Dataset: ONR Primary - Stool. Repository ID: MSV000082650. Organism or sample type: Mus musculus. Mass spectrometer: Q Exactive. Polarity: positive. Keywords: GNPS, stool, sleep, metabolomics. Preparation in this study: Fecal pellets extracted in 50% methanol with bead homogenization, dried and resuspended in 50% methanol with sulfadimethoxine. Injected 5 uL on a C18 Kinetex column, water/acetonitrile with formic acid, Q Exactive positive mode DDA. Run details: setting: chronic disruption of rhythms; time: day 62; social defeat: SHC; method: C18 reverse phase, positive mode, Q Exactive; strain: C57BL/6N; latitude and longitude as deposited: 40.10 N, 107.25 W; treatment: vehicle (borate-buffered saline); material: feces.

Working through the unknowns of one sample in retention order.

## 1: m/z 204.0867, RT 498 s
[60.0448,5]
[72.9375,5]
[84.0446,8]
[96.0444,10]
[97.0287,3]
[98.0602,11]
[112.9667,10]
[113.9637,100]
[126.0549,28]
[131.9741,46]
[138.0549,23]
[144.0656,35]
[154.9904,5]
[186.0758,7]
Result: Precursor loses C2H4O2 to 144.0656. Tentatively N-acetylglucosamine, CC(=O)NC1C(O)OC(CO)C(O)C1O (C8H15NO6, [M+H-H2O]+). Much of the strong signal is not assigned to this ion.

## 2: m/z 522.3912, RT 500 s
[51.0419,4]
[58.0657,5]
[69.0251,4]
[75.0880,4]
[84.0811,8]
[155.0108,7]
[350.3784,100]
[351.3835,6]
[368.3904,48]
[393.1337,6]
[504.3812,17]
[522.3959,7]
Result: Precursor loses H2O to 504.3812. Tentatively the lipid LPE O-22:1 (C27H56NO6P, [M+H]+). Estimated probability 0.88.

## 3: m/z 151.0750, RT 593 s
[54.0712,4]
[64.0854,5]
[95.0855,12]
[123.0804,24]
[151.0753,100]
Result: Precursor loses CO to 123.0804. Likely formula C9H10O2 ([M+H]+, ion C9H11O2+). Estimated probability 0.87.
Ranked candidates for C9H10O2 [M+H]+: 3-ethenyl-5-propylidenefuran-2-one, C=CC1=CC(=CCC)OC1=O (22%); 2-Ethyl-4-(2-furanyl)-2-propenal, CCC(C=O)=Cc1ccco1 (7%); spiro[4.4]non-2-ene-1,4-dione, O=C1C=CC(=O)C12CCCC2 (5%); not listed (66%)

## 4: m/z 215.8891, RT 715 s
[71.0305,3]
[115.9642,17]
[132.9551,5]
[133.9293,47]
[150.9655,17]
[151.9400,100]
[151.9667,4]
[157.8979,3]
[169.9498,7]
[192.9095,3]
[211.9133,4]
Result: Likely inorganic or metal-containing ion. Estimated probability 0.80.
